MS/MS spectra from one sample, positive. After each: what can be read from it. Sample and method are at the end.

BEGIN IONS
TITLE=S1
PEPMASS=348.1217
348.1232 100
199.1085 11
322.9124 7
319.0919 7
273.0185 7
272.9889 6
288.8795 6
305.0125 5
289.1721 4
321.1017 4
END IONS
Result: Ion formula probably C21H18NO4+. A better scan would help confirm this. Retention 2.5 min.

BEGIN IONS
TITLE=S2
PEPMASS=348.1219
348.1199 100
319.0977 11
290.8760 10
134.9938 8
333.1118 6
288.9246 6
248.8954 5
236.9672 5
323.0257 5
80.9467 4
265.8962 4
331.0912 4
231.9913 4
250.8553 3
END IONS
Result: Ion formula probably C21H18NO4+. A better scan would help confirm this. Retention 2.5 min.

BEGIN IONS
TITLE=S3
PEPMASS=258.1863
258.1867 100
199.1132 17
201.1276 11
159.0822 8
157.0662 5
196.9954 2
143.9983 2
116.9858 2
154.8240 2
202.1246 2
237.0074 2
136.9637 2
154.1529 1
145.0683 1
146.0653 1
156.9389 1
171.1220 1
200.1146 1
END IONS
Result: Precursor loses C3H9N to 199.1132. Ion formula C17H24NO+; adduct and structure open. A better scan would help confirm this. Retention 2.6 min.

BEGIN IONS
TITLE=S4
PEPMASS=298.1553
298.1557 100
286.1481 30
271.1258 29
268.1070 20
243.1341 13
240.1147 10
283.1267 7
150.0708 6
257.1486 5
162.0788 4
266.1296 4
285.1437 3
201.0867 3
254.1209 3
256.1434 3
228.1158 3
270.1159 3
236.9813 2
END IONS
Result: Precursor loses CH4O to 266.1296. Ion formula probably C17H20N3O2+. A better scan would help confirm this. Retention 2.7 min.

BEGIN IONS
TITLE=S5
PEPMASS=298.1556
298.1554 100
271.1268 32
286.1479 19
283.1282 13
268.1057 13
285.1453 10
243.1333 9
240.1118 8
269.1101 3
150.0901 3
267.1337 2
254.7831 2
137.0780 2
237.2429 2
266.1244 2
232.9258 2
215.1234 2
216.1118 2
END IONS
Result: Ion C17H20N3O2+, likely [M+H]+ of C17H19N3O2; structure open. A better scan would help confirm this. (p = 0.74). Retention 2.7 min.

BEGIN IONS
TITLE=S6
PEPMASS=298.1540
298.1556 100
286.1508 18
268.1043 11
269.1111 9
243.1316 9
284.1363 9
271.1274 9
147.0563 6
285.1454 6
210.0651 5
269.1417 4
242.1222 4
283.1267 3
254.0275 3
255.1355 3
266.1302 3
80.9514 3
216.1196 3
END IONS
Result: Ion C17H20N3O2+, likely [M+H]+ of C17H19N3O2; structure open. A better scan would help confirm this. (p = 0.75). Retention 2.7 min.

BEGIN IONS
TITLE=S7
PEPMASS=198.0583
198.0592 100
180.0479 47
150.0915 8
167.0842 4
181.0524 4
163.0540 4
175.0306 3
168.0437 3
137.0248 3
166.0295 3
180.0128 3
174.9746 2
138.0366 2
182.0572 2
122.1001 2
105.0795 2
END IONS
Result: Precursor loses H2O to 180.0479. Ion C9H12NO2S+, likely [M+H]+ of C9H11NO2S; structure open. A better scan would help confirm this. (p = 0.76). Retention 2.7 min.

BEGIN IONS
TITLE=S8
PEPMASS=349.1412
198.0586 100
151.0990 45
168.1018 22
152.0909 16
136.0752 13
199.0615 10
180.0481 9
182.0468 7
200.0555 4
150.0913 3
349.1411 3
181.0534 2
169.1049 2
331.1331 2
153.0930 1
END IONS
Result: Ion formula probably C20H22NaO4+. Another ion of the same compound would help confirm this. Much of the strong signal is not assigned to this ion. Retention 2.8 min.

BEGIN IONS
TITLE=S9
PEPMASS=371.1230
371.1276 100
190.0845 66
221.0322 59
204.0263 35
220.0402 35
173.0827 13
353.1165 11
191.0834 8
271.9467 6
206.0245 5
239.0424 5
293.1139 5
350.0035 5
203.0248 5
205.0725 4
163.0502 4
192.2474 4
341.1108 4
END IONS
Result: Tentative formulas, best first: C19H19N2O6+ (score 0.35, explains 82%). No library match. Retention 2.8 min.

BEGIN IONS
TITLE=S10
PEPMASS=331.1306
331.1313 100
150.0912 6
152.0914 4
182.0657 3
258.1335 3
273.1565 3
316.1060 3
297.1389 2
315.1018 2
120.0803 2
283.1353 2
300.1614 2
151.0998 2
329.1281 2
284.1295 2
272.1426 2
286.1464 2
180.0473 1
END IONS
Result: Formula: undetermined. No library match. Retention 2.8 min.

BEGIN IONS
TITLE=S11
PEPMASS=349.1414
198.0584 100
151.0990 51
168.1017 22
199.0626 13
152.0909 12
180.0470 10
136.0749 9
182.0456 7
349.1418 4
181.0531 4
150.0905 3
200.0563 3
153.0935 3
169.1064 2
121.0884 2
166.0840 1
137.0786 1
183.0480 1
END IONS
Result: Ion formula probably C20H22NaO4+. Another ion of the same compound would help confirm this. Much of the strong signal is not assigned to this ion. Retention 2.8 min.

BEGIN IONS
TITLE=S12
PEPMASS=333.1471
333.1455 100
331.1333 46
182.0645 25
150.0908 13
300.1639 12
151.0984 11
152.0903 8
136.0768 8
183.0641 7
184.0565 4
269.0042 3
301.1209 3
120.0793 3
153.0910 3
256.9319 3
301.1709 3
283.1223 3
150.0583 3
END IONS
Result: Tentative formulas, best first: C14H25N2O5S+ (score 0.09, explains 80%). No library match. Retention 2.9 min.

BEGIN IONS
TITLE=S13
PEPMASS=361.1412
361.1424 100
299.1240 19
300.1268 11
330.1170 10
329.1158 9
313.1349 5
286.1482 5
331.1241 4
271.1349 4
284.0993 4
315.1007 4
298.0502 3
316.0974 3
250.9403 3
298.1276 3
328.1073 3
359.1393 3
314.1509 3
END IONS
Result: Precursor loses CH4O to 329.1158, C2H6O to 315.1007, CH4S to 313.1349. Formula: undetermined. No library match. Retention 3.0 min.

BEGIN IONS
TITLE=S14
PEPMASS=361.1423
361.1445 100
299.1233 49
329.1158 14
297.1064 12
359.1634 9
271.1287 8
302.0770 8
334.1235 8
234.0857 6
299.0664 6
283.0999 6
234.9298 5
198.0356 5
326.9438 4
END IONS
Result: Precursor loses CH4O to 329.1158. Tentative formulas, best first: C15H25N2O6S+ (score 0.11, explains 67%). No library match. Retention 3.0 min.

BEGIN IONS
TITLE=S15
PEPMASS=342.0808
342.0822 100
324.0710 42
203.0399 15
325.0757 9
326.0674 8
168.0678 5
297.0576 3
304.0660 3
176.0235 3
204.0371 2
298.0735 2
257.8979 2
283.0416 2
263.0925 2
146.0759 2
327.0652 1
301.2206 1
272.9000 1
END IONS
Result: Precursor loses H2O to 324.0710. Likely alpha-Hydroxymidazolam, OCc1ncc2n1-c1ccc(Cl)cc1C(c1ccccc1F)=NC2 (C18H13ClFN3O, [M+H]+). Class: Benzodiazepines. (p = 0.75). Retention 3.0 min.
Possible structures for C18H13ClFN3O [M+H]+ (probability): alpha-Hydroxymidazolam, OCc1ncc2n1-c1ccc(Cl)cc1C(c1ccccc1F)=NC2 (75%); 4-hydroxymidazolam, Cc1ncc2n1-c1ccc(Cl)cc1C(c1ccccc1F)=NC2O (12%); OCc1cn2c(n1)CN=C(c1ccccc1F)c1cc(Cl)ccc1-2 (4%); none of these (9%)

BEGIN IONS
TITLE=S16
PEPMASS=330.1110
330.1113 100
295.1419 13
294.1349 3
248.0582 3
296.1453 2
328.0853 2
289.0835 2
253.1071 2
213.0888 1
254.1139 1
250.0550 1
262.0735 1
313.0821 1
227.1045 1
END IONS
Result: Precursor loses HCl to 294.1349. Ion formula probably C16H17ClN5O+. (p = 0.63). Retention 3.0 min.

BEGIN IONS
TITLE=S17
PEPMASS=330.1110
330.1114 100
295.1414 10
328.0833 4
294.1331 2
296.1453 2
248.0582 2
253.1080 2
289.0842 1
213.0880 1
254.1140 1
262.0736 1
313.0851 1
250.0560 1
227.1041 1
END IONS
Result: Precursor loses HCl to 294.1331. Ion C16H17ClN5O+, likely [M+H]+ of C16H16ClN5O; structure open. (p = 0.75). Retention 3.0 min.

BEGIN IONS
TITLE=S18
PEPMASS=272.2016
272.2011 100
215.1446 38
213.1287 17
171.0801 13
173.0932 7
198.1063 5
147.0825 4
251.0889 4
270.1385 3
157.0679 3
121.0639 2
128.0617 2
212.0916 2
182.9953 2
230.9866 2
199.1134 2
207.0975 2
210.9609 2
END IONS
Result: Precursor loses C3H9N to 213.1287. Ion formula C18H26NO+; adduct and structure open. A better scan would help confirm this. Retention 3.0 min.

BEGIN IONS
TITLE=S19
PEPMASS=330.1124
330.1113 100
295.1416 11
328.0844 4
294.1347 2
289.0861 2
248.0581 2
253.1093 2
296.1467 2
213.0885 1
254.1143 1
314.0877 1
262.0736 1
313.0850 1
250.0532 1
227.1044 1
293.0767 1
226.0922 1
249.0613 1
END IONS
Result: Precursor loses HCl to 294.1347. Fragment formulas: 313.0850 C16H14ClN4O+, 294.1347 C16H16N5O+, 289.0861 C14H14ClN4O+, 262.0736 C13H13ClN3O+, 253.1093 C14H13N4O+, 248.0581 C12H11ClN3O+. Ion C16H17ClN5O+, likely [M+H]+ of C16H16ClN5O; structure open. (p = 0.74). Retention 3.1 min.

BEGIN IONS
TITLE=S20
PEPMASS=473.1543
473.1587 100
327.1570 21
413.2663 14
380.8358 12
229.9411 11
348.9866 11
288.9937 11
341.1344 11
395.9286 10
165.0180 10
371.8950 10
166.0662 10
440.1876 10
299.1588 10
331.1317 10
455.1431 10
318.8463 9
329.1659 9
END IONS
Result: Precursor loses H2O to 455.1431. Formula: undetermined. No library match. Retention 3.3 min.

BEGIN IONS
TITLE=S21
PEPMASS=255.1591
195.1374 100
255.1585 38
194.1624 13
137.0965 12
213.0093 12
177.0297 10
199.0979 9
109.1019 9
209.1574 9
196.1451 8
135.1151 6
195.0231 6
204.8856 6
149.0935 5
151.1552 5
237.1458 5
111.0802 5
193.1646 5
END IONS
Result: Precursor loses C2H4O2 to 195.1374. Ion formula probably C12H24NaO4+. A better scan would help confirm this. (p = 0.85). Retention 3.7 min.

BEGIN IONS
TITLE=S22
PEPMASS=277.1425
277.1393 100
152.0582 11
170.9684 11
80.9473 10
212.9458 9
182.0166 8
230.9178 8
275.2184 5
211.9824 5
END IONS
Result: Ion formula probably C16H21O4+. A better scan would help confirm this. Retention 3.7 min.

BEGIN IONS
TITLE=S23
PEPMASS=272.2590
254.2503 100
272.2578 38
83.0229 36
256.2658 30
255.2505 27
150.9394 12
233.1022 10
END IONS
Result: Ion formula C16H34NO2+; adduct and structure open. A better scan would help confirm this. Retention 3.7 min.

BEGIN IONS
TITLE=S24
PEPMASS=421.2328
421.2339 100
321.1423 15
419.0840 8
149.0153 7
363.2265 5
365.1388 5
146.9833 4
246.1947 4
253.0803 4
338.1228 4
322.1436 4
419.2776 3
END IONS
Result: Main product ions: 321.1423 C12H27NaO6P+, 146.9833 C4H4O4P+. Tentatively Tri(butoxyethyl)phosphate, CCCCOCCOP(=O)(OCCOCCCC)OCCOCCCC (C18H39O7P, [M+Na]+). Class: Organic phosphoric acids and derivatives. (p = 0.62). Retention 4.6 min.
Possible structures for C18H39O7P [M+Na]+ (probability): Tri(butoxyethyl)phosphate, CCCCOCCOP(=O)(OCCOCCCC)OCCOCCCC (62%); none of these (38%)

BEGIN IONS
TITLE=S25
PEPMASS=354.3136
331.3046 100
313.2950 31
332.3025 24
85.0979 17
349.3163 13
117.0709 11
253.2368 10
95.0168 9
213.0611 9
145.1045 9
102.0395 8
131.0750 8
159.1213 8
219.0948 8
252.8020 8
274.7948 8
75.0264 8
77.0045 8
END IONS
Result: Ion formula C23H41NNa+; adduct and structure open. Another ion of the same compound would help confirm this. Much of the strong signal is not assigned to this ion. Retention 4.8 min.

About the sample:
Organism: Homo sapiens
Acquired on: maXis
Study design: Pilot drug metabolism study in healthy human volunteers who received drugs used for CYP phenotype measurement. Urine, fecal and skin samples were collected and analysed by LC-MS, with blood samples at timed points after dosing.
Sample: run type: standard
Data set: DrugMetabolism
